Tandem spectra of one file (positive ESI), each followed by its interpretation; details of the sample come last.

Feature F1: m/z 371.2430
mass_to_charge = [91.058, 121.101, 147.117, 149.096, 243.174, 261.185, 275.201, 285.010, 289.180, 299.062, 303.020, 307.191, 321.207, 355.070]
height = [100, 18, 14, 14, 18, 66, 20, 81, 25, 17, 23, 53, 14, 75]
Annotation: Likely formula C20H34O6 ([M+H]+, ion C20H35O6+). Eluted at 19.8 min.
Fragment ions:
m/z 321.207 C19H29O4+ loss of CH6O2
m/z 307.191 C18H27O4+ loss of C2H8O2
m/z 289.180 C18H25O3+ loss of C2H10O3
m/z 275.201 C18H27O2+ loss of C2H8O4
m/z 261.185 C17H25O2+
m/z 243.174 C17H23O+
m/z 149.096 C10H13O+
m/z 147.117 C11H15+
m/z 121.101 C9H13+

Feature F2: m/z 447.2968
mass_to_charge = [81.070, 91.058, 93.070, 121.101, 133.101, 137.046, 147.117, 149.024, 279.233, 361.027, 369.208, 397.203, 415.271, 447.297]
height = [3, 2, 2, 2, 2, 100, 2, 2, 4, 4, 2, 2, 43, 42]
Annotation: Mass differences fit CH4O to 415.271. Fragments with one fitting formula: 137.046 C5H5N4O+. Candidate ion formulas, none certain: C24H39N4O4+, score 0.46. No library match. Eluted at 19.8 min.

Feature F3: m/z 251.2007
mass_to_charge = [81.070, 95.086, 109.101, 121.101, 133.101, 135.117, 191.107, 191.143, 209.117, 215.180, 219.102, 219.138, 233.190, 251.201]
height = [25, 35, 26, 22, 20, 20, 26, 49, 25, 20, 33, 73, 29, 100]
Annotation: Ion formula C16H27O2+; adduct and structure open. Eluted at 19.8 min.
Fragment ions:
m/z 251.201 C16H27O2+ (precursor)
m/z 233.190 C16H25O+ loss of H2O
m/z 215.180 C16H23+ loss of 2 H2O
m/z 191.143 C13H19O+ loss of C3H8O
m/z 135.117 C10H15+
m/z 133.101 C10H13+
m/z 121.101 C9H13+
m/z 109.101 C8H13+
m/z 95.086 C7H11+
m/z 81.070 C6H9+

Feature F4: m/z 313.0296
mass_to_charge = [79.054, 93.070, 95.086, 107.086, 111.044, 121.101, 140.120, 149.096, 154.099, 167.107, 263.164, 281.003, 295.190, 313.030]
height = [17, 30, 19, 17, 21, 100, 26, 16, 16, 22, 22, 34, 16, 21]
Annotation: Mass differences fit CH4O to 281.003. Fragments with one fitting formula: 111.044 C6H7O2+, 107.086 C8H11+, 95.086 C7H11+, 93.070 C7H9+, 79.054 C6H7+. Candidate ion formulas, none certain: C11H14BrN4O2+, score 0.37. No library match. Eluted at 19.9 min.

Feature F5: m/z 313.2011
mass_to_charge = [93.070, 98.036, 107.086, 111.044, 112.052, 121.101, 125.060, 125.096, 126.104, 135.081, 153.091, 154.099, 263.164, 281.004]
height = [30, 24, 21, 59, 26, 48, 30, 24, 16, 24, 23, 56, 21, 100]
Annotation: Best ion formula, uncertain: C17H29O5+. Eluted at 19.9 min.
Fragment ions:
m/z 263.164 C16H23O3+ loss of CH6O2
m/z 153.091 C9H13O2+
m/z 135.081 C9H11O+
m/z 125.096 C8H13O+
m/z 125.060 C7H9O2+
m/z 121.101 C9H13+
m/z 111.044 C6H7O2+
m/z 107.086 C8H11+
m/z 93.070 C7H9+

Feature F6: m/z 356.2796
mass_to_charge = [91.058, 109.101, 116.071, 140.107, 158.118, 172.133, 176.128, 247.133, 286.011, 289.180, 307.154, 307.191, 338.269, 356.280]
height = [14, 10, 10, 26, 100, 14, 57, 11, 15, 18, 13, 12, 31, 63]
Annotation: Likely formula C20H37NO4 ([M+H]+, ion C20H38NO4+). Eluted at 19.9 min.
Fragment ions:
m/z 356.280 C20H38NO4+ (precursor)
m/z 338.269 C20H36NO3+ loss of H2O
m/z 176.128 C8H18NO3+
m/z 172.133 C9H18NO2+
m/z 158.118 C8H16NO2+
m/z 140.107 C8H14NO+
m/z 116.071 C5H10NO2+
m/z 109.101 C8H13+

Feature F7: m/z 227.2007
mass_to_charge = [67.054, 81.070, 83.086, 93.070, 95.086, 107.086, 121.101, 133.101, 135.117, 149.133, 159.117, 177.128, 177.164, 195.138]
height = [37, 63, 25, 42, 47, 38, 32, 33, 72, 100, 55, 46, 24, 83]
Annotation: Likely formula C14H26O2 ([M+H]+, ion C14H27O2+). A better scan would help confirm this. Eluted at 19.9 min.
Fragment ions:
m/z 177.164 C13H21+ loss of CH6O2
m/z 149.133 C11H17+ loss of C3H10O2
m/z 121.101 C9H13+
m/z 107.086 C8H11+
m/z 95.086 C7H11+
m/z 93.070 C7H9+
m/z 83.086 C6H11+
m/z 81.070 C6H9+
m/z 67.054 C5H7+

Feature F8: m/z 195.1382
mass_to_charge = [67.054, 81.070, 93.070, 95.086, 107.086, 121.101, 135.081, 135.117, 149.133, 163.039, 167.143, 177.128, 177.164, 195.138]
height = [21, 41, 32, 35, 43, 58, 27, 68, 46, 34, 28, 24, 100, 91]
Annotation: Ion formula C12H19O2+; adduct and structure open. Eluted at 19.9 min.
Fragment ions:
m/z 195.138 C12H19O2+ (precursor)
m/z 177.128 C12H17O+ loss of H2O
m/z 167.143 C11H19O+ loss of CO
m/z 149.133 C11H17+ loss of CH2O2
m/z 135.117 C10H15+ loss of C2H4O2
m/z 135.081 C9H11O+ loss of C3H8O
m/z 121.101 C9H13+ loss of C3H6O2
m/z 107.086 C8H11+ loss of C4H8O2
m/z 95.086 C7H11+
m/z 93.070 C7H9+
m/z 81.070 C6H9+
m/z 67.054 C5H7+

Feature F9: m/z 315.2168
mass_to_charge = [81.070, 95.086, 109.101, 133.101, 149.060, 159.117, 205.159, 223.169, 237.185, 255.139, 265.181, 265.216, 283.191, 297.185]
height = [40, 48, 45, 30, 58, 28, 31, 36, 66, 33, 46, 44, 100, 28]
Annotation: Likely formula C17H30O5 ([M+H]+, ion C17H31O5+). Eluted at 19.9 min.
Fragment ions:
m/z 283.191 C16H27O4+ loss of CH4O
m/z 265.181 C16H25O3+ loss of CH6O2
m/z 237.185 C15H25O2+ loss of C2H6O3
m/z 223.169 C14H23O2+ loss of C3H8O3
m/z 205.159 C14H21O+
m/z 159.117 C12H15+
m/z 149.060 C9H9O2+
m/z 133.101 C10H13+
m/z 109.101 C8H13+
m/z 95.086 C7H11+
m/z 81.070 C6H9+

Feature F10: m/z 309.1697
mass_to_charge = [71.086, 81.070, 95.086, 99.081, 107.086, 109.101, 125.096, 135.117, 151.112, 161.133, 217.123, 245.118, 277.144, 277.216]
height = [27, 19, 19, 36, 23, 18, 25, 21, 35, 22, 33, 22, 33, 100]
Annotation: Likely formula C17H24O5 ([M+H]+, ion C17H25O5+). Eluted at 20.0 min.
Fragment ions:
m/z 277.144 C16H21O4+ loss of CH4O
m/z 245.118 C15H17O3+ loss of C2H8O2
m/z 217.123 C14H17O2+ loss of C3H8O3
m/z 161.133 C12H17+
m/z 151.112 C10H15O+
m/z 135.117 C10H15+
m/z 125.096 C8H13O+
m/z 109.101 C8H13+
m/z 107.086 C8H11+
m/z 99.081 C6H11O+
m/z 95.086 C7H11+
m/z 81.070 C6H9+
m/z 71.086 C5H11+

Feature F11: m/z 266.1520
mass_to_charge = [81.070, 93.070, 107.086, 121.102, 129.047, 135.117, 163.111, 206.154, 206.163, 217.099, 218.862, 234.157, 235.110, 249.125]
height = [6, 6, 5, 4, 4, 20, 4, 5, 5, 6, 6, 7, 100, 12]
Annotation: Best ion formula, uncertain: C12H25ClNO3+. This ion alone may not settle the call. Eluted at 20.0 min.
Fragment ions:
m/z 249.125 C12H22ClO3+ loss of NH3
m/z 235.110 C11H20ClO3+ loss of CH5N
m/z 217.099 C11H18ClO2+ loss of CH7NO
m/z 135.117 C10H15+
m/z 129.047 C7H10Cl+
m/z 121.102 C9H13+
m/z 107.086 C8H11+
m/z 93.070 C7H9+
m/z 81.070 C6H9+

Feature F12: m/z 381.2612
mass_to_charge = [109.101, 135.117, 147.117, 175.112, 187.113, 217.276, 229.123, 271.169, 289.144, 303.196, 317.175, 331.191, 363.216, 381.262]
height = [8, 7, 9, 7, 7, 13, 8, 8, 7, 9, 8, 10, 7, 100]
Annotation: Best ion formula, uncertain: C20H38NaO5+. This ion alone may not settle the call. Eluted at 20.0 min.
Fragment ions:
m/z 381.262 C20H38NaO5+ (precursor)
m/z 187.113 C13H15O+
m/z 175.112 C12H15O+
m/z 147.117 C11H15+
m/z 135.117 C10H15+
m/z 109.101 C8H13+

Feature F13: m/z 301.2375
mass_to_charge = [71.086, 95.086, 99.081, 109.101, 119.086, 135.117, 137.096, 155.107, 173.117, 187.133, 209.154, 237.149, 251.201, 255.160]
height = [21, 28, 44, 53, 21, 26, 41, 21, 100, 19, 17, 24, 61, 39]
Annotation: Likely formula C17H32O4 ([M+H]+, ion C17H33O4+). Eluted at 20.0 min.
Fragment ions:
m/z 251.201 C16H27O2+ loss of CH6O2
m/z 187.133 C10H19O3+
m/z 173.117 C9H17O3+
m/z 155.107 C9H15O2+
m/z 137.096 C9H13O+
m/z 135.117 C10H15+
m/z 119.086 C9H11+
m/z 109.101 C8H13+
m/z 99.081 C6H11O+
m/z 95.086 C7H11+
m/z 71.086 C5H11+

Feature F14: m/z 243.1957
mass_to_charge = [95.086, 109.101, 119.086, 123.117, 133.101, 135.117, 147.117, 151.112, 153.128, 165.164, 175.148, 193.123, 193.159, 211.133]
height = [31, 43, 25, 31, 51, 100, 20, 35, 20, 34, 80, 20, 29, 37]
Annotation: Likely formula C14H26O3 ([M+H]+, ion C14H27O3+). Eluted at 20.0 min.
Fragment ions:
m/z 193.159 C13H21O+ loss of CH6O2
m/z 175.148 C13H19+ loss of CH8O3
m/z 165.164 C12H21+ loss of C2H6O3
m/z 153.128 C10H17O+ loss of C4H10O2
m/z 147.117 C11H15+ loss of C3H12O3
m/z 133.101 C10H13+
m/z 123.117 C9H15+
m/z 119.086 C9H11+
m/z 109.101 C8H13+
m/z 95.086 C7H11+

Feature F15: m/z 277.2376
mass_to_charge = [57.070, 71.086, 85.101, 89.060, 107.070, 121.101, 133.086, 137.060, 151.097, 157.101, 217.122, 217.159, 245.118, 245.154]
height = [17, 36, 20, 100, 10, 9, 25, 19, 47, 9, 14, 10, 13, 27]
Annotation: [M+H]+ of C15H32O4; a weak lead is 2-[2-(2-nonoxyethoxy)ethoxy]ethanol, CCCCCCCCCOCCOCCOCCO or something close to it. Eluted at 20.0 min.
Fragment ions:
m/z 151.097 C6H15O4+
m/z 121.101 C9H13+
m/z 107.070 C4H11O3+
m/z 85.101 C6H13+
m/z 71.086 C5H11+
m/z 57.070 C4H9+
Structure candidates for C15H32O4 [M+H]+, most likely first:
2-[2-(2-nonoxyethoxy)ethoxy]ethanol, CCCCCCCCCOCCOCCOCCO 25%
something else 75%

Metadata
Source given for the study: environmental samples
Preparation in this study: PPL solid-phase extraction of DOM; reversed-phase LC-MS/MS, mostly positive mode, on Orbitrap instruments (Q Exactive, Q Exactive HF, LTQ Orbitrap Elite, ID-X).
Sample: method: laboratory 24; extract: PPL solid-phase extraction; material: algae extract 45% in marine DOM
Study: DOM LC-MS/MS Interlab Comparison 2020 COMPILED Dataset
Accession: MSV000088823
